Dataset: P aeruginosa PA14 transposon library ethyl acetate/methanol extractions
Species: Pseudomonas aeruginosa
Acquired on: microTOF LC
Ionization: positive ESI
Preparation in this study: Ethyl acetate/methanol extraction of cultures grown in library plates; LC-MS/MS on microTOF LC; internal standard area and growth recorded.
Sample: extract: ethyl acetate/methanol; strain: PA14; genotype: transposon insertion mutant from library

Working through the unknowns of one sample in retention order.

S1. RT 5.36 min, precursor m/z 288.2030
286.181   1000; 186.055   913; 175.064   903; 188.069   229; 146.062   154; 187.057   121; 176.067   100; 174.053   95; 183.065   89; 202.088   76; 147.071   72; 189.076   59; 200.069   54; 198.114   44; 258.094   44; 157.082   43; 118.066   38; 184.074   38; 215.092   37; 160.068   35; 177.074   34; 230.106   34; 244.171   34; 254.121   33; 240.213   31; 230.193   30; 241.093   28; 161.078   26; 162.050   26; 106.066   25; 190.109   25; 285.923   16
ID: Likely calcium adduct ion: CaC17H30N+.

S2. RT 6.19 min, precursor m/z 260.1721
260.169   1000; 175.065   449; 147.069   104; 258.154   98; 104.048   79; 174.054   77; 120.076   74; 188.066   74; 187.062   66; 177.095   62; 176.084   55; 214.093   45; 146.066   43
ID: Likely calcium adduct ion: CaC15H26N+. A better scan would help confirm this.

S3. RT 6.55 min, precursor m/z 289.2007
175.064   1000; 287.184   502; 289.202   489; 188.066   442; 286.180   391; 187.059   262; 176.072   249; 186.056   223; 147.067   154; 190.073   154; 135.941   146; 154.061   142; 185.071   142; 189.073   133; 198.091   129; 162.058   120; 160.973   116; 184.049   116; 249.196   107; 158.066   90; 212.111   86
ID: Tentative composition C18H26NO2+. The selected precursor is its M+1 isotope peak.
